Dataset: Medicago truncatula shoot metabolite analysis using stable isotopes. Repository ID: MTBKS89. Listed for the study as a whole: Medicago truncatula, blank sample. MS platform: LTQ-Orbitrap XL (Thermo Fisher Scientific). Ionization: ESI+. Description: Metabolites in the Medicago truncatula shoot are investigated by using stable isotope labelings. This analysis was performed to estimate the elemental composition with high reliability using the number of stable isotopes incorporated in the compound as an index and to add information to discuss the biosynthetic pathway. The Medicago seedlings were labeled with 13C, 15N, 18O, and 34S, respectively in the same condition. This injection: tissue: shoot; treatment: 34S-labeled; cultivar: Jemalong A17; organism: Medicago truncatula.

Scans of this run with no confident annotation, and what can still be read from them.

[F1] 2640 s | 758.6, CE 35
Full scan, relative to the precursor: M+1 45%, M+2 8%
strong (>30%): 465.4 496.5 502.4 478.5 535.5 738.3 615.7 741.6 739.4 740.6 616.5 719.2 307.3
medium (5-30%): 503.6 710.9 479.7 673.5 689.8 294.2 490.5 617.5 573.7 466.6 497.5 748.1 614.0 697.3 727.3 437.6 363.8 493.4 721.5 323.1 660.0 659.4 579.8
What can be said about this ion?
Best ion formula, uncertain: C42H81NO8P+. This spectrum alone may not be enough to confirm it.

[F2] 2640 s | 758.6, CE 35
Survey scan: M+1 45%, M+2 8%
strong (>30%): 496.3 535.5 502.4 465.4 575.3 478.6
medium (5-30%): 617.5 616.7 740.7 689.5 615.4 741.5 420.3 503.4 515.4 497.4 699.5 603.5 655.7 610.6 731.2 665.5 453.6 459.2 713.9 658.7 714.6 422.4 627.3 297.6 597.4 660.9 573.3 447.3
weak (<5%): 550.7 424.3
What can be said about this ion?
Best ion formula, uncertain: C42H81NO8P+. This spectrum alone may not be enough to confirm it.

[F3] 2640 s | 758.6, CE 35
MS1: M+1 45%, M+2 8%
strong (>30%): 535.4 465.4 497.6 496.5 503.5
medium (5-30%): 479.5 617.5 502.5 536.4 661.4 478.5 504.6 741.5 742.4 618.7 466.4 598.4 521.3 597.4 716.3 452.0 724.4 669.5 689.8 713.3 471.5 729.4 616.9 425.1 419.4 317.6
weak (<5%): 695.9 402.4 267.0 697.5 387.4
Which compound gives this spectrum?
Best ion formula, uncertain: C42H81NO8P+. This spectrum alone may not be enough to confirm it.

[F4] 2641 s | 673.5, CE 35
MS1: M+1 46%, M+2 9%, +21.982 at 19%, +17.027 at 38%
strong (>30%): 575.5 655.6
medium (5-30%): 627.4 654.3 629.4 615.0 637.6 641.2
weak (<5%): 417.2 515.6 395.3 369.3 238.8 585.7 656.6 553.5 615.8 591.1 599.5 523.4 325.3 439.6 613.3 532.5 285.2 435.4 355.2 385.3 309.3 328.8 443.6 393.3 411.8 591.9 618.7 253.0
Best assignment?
Best ion formula, uncertain: C37H70O8P+. This spectrum alone may not be enough to confirm it.

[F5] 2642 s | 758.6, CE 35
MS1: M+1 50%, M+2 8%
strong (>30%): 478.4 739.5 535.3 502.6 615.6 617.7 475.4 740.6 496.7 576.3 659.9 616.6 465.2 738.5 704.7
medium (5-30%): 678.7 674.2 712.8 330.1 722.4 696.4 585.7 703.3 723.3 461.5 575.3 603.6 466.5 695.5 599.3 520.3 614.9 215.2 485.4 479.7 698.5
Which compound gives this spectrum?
Best ion formula, uncertain: C42H81NO8P+. This spectrum alone may not be enough to confirm it.

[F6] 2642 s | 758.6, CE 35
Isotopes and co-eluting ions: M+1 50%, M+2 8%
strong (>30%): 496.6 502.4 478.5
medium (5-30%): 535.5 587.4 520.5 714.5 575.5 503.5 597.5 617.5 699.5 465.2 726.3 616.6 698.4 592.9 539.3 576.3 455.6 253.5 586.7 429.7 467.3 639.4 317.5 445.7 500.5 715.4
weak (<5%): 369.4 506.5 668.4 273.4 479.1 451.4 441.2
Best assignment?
Best ion formula, uncertain: C42H81NO8P+. This spectrum alone may not be enough to confirm it.

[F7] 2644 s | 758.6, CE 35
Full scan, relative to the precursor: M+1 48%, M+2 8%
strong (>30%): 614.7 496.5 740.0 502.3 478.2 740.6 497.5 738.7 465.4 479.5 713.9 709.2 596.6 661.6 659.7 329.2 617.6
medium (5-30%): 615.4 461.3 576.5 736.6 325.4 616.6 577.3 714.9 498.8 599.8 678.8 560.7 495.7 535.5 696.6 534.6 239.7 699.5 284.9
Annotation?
Best ion formula, uncertain: C42H81NO8P+. This spectrum alone may not be enough to confirm it.

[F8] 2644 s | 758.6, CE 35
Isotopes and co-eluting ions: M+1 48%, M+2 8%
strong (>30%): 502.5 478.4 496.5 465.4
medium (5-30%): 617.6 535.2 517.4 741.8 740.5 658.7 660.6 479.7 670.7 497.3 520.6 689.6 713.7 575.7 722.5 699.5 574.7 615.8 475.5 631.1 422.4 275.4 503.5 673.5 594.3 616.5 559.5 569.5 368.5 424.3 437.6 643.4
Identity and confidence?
Best ion formula, uncertain: C42H81NO8P+. This spectrum alone may not be enough to confirm it.

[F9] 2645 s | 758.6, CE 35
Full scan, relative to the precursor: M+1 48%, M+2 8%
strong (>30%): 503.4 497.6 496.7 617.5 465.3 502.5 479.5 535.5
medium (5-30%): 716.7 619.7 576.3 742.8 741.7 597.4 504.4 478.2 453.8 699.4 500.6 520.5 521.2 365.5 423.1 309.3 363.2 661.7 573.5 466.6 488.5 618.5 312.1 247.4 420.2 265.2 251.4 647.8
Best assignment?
Best ion formula, uncertain: C42H81NO8P+. This spectrum alone may not be enough to confirm it.

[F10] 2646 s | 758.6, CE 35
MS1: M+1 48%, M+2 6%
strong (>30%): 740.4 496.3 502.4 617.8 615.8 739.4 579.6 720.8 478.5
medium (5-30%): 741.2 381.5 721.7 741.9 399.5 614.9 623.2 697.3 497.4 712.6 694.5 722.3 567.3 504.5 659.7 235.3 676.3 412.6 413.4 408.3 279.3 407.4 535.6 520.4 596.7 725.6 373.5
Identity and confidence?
Best ion formula, uncertain: C42H81NO8P+. This spectrum alone may not be enough to confirm it.

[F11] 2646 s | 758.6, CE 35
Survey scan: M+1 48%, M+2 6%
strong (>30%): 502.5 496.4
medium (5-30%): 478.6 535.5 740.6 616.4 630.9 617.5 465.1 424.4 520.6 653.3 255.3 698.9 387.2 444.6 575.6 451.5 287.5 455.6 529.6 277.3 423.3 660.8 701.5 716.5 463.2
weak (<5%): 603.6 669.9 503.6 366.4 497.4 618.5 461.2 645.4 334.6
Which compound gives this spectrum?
Best ion formula, uncertain: C42H81NO8P+. This spectrum alone may not be enough to confirm it.

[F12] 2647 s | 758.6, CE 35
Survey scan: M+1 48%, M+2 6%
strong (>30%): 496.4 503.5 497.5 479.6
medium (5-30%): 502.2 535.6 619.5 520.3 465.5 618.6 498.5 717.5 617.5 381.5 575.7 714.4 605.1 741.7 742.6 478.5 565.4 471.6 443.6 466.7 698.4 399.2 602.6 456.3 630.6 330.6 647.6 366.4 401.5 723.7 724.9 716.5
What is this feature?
Best ion formula, uncertain: C42H81NO8P+. This spectrum alone may not be enough to confirm it.

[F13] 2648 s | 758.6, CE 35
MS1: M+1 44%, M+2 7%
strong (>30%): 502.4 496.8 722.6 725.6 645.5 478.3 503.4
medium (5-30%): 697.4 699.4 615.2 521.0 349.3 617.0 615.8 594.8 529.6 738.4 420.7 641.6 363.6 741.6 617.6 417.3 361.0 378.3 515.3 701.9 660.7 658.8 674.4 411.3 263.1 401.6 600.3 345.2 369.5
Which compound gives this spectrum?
Best ion formula, uncertain: C42H81NO8P+. This spectrum alone may not be enough to confirm it.

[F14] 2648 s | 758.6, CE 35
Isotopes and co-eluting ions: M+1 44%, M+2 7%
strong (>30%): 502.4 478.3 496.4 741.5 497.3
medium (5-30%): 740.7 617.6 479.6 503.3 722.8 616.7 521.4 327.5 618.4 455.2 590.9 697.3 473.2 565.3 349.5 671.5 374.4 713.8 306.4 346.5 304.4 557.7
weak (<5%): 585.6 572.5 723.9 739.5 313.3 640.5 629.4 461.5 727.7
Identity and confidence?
Best ion formula, uncertain: C42H81NO8P+. This spectrum alone may not be enough to confirm it.

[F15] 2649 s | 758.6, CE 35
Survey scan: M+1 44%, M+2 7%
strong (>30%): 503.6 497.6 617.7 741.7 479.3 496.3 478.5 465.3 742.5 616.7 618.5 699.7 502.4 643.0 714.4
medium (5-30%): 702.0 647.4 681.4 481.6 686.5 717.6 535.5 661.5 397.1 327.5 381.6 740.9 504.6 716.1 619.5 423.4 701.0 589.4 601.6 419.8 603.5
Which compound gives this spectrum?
Best ion formula, uncertain: C42H81NO8P+. This spectrum alone may not be enough to confirm it.

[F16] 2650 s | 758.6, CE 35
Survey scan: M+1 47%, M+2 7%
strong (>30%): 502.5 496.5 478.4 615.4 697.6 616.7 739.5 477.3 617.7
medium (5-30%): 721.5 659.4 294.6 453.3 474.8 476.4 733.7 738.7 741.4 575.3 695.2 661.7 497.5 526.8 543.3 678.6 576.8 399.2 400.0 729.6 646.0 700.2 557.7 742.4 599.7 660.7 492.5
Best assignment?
Best ion formula, uncertain: C42H81NO8P+. This spectrum alone may not be enough to confirm it.
